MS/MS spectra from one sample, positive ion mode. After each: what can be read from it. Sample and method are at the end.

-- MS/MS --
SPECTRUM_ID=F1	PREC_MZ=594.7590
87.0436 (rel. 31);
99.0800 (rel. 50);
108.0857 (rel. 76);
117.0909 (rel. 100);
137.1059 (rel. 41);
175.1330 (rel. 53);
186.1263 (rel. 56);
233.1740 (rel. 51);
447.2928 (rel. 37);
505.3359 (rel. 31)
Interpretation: By mass alone: 87.0436 C4H7O2+. No formula scored well. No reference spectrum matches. Elutes at 9.3 min.

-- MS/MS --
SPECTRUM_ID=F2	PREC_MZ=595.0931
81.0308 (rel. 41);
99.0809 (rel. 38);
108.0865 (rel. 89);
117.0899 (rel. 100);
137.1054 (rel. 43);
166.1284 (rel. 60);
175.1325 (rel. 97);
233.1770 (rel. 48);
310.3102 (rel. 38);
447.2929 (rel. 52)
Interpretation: By mass alone: 99.0809 C6H11O+. No formula scored well. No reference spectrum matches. Elutes at 9.3 min.

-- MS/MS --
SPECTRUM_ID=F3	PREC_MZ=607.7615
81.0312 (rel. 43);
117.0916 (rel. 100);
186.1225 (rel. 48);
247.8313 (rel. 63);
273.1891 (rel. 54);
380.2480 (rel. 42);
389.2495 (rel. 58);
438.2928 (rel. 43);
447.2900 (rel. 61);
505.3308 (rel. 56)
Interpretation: By mass alone: 117.0916 C6H13O2+. No formula scored well. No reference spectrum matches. Elutes at 9.3 min.

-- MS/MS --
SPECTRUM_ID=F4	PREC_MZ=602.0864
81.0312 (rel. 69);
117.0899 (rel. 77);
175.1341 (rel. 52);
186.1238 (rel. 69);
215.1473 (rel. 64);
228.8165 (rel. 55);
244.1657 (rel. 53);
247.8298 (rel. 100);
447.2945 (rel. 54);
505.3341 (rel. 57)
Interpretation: No formula scored well. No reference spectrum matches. Elutes at 9.4 min.

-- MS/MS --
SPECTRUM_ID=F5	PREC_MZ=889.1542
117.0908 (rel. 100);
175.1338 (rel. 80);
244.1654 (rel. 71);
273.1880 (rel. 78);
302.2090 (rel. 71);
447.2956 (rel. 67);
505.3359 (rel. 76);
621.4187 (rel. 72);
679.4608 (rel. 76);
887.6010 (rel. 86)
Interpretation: No formula scored well. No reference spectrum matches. Elutes at 9.4 min.

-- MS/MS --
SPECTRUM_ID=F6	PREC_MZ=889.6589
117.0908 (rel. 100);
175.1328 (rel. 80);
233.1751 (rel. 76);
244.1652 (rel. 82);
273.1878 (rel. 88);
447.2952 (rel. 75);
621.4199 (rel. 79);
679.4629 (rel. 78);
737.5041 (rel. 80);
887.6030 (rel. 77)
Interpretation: No formula scored well. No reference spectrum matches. Elutes at 9.4 min.

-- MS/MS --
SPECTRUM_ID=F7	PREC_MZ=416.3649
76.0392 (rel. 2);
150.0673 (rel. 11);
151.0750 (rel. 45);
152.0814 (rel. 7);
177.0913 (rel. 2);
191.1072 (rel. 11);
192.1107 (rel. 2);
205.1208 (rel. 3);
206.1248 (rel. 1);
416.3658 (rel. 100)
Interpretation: By mass alone: 152.0814 C7H10N3O+. Tentative formulas, best first: C24H51NO2P+ (score 0.09, explains 58%). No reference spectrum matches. Elutes at 9.4 min.

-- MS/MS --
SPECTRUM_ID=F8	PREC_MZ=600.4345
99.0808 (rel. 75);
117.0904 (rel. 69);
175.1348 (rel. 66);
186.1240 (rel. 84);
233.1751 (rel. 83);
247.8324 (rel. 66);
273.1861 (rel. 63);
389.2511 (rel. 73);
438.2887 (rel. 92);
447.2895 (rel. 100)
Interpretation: By mass alone: 99.0808 C6H11O+. No formula scored well. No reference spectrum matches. Elutes at 9.4 min.

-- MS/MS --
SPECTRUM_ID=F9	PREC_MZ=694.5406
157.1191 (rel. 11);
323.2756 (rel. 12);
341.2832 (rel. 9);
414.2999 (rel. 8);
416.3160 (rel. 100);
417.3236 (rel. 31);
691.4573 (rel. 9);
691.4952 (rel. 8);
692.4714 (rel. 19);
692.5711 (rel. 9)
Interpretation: C44H72NO5+; most likely C44H71NO5 as [M+H]+. No structure assigned. (p = 0.75). Elutes at 9.4 min.
Chance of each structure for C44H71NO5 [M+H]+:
- CCC=CCC=CCC=CCCCCCCCC(=O)OC1CCC2(C)C(CCC3C2CCC2(C)C(C(C)CCC(=O)NCC(=O)O)CCC32)C1 0.21
- none of these 0.79
Annotated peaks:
- m/z 341.2832 C24H37O+
- m/z 414.2999 C26H40NO3+
- m/z 416.3160 C26H42NO3+
- m/z 417.3236 C26H43NO3+•

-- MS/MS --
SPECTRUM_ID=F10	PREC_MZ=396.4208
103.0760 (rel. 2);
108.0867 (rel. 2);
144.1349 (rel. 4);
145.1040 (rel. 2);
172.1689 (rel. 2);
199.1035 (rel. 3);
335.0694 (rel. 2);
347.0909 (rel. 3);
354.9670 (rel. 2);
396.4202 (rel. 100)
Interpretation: Ion formula probably C26H54NO+. This scan alone may not settle the call. Elutes at 9.4 min.

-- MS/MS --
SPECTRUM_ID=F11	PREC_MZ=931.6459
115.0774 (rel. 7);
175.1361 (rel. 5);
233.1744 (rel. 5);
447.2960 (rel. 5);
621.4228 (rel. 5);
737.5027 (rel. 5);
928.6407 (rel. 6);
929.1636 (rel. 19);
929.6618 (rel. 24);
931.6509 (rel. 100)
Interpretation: No formula scored well. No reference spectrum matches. Elutes at 9.4 min.

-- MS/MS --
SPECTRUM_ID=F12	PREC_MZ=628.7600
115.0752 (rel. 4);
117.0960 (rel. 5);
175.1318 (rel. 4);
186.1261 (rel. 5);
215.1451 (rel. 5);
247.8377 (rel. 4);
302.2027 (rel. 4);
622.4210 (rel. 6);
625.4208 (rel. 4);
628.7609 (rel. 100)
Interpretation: Likely inorganic or metal-containing ion. This scan alone may not settle the call. (p = 0.66). Elutes at 9.5 min.

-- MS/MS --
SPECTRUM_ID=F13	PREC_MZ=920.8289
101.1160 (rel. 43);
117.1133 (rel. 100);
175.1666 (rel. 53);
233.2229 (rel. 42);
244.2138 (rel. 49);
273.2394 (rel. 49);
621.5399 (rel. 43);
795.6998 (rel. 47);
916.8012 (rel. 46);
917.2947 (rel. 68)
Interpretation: By mass alone: 117.1133 C4H13N4+. No formula scored well. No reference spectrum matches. Elutes at 9.5 min.

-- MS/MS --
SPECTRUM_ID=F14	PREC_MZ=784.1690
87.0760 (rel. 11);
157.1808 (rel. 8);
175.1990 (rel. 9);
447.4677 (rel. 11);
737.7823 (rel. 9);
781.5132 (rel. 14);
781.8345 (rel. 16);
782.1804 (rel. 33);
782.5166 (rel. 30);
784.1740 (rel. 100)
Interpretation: No formula scored well. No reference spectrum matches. Elutes at 9.6 min.

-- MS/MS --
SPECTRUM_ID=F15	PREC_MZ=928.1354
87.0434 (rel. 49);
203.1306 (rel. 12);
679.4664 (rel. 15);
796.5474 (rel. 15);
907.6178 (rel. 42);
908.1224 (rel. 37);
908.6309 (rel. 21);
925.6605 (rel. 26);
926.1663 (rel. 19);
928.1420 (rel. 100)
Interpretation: By mass alone: 87.0434 C4H7O2+. No formula scored well. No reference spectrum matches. Elutes at 9.7 min.

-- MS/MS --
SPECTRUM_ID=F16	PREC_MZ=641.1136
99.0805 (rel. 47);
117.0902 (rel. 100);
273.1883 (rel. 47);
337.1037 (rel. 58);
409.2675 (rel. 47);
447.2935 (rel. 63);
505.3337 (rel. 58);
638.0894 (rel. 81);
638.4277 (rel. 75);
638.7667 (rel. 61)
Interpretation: Ion formula probably C30H25O16+. This scan alone may not settle the call. Much of the strong signal is not assigned to this ion. Elutes at 9.7 min.

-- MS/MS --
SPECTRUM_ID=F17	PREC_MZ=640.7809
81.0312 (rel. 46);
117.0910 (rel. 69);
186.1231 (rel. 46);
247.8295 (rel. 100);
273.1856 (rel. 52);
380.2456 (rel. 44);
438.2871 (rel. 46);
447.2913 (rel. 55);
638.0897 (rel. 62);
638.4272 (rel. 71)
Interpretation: By mass alone: 117.0910 C6H13O2+. No formula scored well. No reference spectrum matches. Elutes at 9.7 min.

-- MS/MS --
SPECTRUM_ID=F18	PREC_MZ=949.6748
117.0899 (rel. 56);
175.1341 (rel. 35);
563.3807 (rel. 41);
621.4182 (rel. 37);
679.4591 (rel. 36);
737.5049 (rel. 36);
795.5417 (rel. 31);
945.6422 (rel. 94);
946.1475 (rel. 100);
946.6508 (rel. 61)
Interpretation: No formula scored well. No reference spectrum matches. Elutes at 9.7 min.

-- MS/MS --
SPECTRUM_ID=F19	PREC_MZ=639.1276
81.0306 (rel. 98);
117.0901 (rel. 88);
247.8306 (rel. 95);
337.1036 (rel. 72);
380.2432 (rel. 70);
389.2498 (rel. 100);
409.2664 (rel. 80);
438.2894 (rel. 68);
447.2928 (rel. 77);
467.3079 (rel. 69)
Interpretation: No formula scored well. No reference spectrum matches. Elutes at 9.7 min.

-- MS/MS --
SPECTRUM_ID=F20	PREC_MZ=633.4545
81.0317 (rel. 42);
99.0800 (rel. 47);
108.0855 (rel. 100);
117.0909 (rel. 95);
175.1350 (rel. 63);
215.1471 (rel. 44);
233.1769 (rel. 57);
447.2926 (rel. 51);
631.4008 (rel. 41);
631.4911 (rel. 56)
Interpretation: No formula scored well. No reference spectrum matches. Elutes at 9.8 min.

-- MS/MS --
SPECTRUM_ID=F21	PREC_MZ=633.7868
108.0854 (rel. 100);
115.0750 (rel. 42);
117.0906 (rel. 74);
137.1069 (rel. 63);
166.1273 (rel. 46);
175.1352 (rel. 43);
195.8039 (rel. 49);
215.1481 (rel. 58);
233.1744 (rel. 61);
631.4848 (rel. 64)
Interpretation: By mass alone: 137.1069 C8H13N2+. No formula scored well. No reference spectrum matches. Elutes at 9.8 min.

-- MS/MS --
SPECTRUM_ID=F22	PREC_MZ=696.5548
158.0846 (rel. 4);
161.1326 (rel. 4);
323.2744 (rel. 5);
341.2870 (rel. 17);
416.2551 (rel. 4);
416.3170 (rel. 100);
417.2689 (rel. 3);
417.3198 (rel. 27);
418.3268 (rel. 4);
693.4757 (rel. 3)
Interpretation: Ion formula probably C44H74NO5+. This scan alone may not settle the call. (p = 0.87). Elutes at 9.8 min.
Chance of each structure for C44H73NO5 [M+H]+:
- CCCCCC=CCC=CCCCCCCCC(=O)OC1CCC2(C)C(CCC3C2CCC2(C)C(C(C)CCC(=O)NCC(=O)O)CCC32)C1 0.17
- none of these 0.83
Annotated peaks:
- m/z 323.2744 C24H35+
- m/z 416.3170 C26H42NO3+

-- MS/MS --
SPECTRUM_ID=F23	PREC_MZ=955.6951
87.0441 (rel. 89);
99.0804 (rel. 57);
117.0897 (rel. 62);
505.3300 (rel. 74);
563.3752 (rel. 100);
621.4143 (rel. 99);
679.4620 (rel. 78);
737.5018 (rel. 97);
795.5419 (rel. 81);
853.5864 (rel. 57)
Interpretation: By mass alone: 87.0441 C4H7O2+. No formula scored well. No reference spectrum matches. Elutes at 9.8 min.

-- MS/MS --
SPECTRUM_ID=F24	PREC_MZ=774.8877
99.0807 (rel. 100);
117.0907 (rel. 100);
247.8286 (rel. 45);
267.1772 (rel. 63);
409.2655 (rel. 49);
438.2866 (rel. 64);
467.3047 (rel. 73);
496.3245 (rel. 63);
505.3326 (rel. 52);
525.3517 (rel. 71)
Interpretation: By mass alone: 99.0807 C6H11O+. No formula scored well. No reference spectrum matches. Elutes at 9.8 min.

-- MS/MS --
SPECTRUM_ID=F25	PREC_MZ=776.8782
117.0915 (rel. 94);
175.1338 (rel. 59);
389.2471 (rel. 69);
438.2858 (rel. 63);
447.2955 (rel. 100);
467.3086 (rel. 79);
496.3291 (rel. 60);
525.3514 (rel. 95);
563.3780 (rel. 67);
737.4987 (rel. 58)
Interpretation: By mass alone: 117.0915 C6H13O2+. No formula scored well. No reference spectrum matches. Elutes at 9.8 min.

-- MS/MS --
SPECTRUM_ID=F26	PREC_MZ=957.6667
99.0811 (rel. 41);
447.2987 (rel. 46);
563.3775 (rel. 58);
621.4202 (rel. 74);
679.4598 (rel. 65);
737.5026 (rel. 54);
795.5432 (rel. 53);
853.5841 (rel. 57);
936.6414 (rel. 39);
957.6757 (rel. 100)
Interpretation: By mass alone: 99.0811 C6H11O+. No formula scored well. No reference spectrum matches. Elutes at 9.9 min.

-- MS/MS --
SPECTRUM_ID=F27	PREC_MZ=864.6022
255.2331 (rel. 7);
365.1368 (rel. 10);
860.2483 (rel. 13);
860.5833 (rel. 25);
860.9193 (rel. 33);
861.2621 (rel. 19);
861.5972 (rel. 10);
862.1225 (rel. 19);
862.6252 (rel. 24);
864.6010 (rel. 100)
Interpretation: No formula scored well. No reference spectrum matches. Elutes at 9.9 min.

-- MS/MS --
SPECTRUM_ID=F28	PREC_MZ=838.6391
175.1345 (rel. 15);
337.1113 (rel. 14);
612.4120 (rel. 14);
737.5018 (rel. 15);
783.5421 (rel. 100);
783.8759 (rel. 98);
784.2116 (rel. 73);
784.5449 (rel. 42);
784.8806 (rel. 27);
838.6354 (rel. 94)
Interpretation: Ion formula probably C46H89NNaO10+. This ion alone may not settle the call. Much of the strong signal is not assigned to this ion. Elutes at 9.9 min.

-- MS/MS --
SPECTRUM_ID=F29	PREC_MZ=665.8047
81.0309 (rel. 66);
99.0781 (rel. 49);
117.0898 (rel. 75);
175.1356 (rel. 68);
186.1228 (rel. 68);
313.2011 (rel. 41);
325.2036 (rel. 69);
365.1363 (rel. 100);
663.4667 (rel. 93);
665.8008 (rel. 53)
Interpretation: Likely inorganic or metal-containing ion. This scan alone may not settle the call. (p = 0.78). Elutes at 9.9 min.

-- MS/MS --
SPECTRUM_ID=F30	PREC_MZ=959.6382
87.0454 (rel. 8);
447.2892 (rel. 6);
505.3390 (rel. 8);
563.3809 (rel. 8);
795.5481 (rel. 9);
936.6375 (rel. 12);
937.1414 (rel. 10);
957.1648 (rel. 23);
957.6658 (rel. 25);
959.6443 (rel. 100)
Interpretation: No formula scored well. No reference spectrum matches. Elutes at 9.9 min.

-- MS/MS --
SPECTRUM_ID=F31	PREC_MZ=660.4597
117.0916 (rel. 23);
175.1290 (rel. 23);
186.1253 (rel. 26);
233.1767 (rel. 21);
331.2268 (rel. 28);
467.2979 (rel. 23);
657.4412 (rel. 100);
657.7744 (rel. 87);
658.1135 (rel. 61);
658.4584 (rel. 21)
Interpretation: By mass alone: 117.0916 C6H13O2+. No formula scored well. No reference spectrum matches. Elutes at 9.9 min.

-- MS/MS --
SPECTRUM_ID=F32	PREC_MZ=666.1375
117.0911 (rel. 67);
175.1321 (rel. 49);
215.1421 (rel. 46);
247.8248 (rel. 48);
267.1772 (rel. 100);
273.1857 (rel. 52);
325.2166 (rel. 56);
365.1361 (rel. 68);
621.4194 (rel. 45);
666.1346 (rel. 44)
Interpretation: Likely inorganic or metal-containing ion. This scan alone may not settle the call. (p = 0.72). Elutes at 9.9 min.

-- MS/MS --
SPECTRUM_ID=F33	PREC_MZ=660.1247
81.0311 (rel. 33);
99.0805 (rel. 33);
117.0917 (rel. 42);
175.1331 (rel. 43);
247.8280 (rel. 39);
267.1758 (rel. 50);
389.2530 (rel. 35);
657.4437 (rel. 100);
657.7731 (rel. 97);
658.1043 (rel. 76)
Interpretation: By mass alone: 117.0917 C6H13O2+, 99.0805 C6H11O+. No formula scored well. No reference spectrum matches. Elutes at 9.9 min.

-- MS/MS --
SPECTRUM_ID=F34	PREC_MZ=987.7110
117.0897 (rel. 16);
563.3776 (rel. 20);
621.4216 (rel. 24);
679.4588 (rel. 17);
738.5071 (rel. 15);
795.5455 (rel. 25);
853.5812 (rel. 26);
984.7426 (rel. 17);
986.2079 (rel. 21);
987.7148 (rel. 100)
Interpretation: No formula scored well. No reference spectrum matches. Elutes at 9.9 min.

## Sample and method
Organism: Homo sapiens
Instrument: maXis
Material: feces
Dataset: Danone fermentation study
